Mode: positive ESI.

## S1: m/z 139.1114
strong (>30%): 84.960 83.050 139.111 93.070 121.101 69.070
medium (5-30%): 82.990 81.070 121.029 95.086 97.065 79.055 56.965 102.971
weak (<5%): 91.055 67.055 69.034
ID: Ion formula C9H15O+; adduct and structure open. Estimated probability 1.00. Retention 4.9 min.
Peaks: m/z 69.070 C5H9+ (C4H6O lost) | m/z 79.055 C6H7+ (C3H8O lost) | m/z 81.070 C6H9+ (C3H6O lost) | m/z 83.050 C5H7O+ (C4H8 lost) | m/z 91.055 C7H7+ (C2H8O lost) | m/z 93.070 C7H9+ (C2H6O lost) | m/z 95.086 C7H11+ (C2H4O lost) | m/z 97.065 C6H9O+ (C3H6 lost) | m/z 121.101 C9H13+ (H2O lost) | m/z 139.111 C9H15O+ precursor
Structure candidates for C9H14O [M+H]+, most likely first: Trans,cis-2,6-Nonadienal, CCC=CCCC=CC=O, p=0.14 | 7-methyloct-6-en-1-yn-3-ol, C#CC(O)CCC=C(C)C, p=0.05 | CC(C)C1C=CC(=O)CC1, p=0.05 | other, p=0.76

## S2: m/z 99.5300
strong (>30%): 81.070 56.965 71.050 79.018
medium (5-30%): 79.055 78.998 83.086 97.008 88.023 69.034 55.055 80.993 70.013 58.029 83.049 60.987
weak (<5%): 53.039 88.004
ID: No annotation. Retention 4.9 min.

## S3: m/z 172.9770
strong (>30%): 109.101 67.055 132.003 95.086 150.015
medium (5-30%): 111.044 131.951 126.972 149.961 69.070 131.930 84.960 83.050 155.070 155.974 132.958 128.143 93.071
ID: Reads as inorganic or metal-containing ion. This scan alone may not settle the call. Estimated probability 0.78. Retention 4.9 min.

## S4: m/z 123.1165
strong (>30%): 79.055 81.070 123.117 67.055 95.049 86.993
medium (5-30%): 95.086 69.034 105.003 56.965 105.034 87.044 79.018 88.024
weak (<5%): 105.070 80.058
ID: Tentative composition C9H15+. Possibly formed in the source. Estimated probability 0.88. Retention 4.9 min.
Peaks: m/z 67.055 C5H7+ (C4H8 lost) | m/z 79.055 C6H7+ (C3H8 lost) | m/z 81.070 C6H9+ (C3H6 lost) | m/z 95.086 C7H11+ (C2H4 lost) | m/z 123.117 C9H15+ precursor

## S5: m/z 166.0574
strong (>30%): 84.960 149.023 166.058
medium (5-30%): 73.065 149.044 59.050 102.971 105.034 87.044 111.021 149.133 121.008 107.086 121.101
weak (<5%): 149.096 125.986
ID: By mass alone: 87.044 C4H7O2+, 73.065 C4H9O+. Retention 4.9 min.

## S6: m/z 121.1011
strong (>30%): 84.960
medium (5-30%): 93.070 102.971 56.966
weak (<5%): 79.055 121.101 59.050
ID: Ion formula C9H13+; adduct and structure open. This ion alone may not settle the call. Some main peaks are unassigned, so the spectrum may be mixed. Retention 4.9 min.

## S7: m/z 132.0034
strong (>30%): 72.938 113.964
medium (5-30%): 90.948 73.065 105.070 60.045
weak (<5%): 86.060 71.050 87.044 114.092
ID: Unassigned. Retention 4.9 min.

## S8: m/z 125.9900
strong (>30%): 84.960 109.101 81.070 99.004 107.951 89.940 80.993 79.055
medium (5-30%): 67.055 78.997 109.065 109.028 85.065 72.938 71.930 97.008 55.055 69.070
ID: Unassigned. Retention 4.9 min.

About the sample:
Organisms in the study include: Bacteria, Fungi
Instrument: Q Exactive Plus
Material: building material coupon swab
Setting: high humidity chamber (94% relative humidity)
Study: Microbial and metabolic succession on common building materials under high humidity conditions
Keywords: metabolomics, built environment
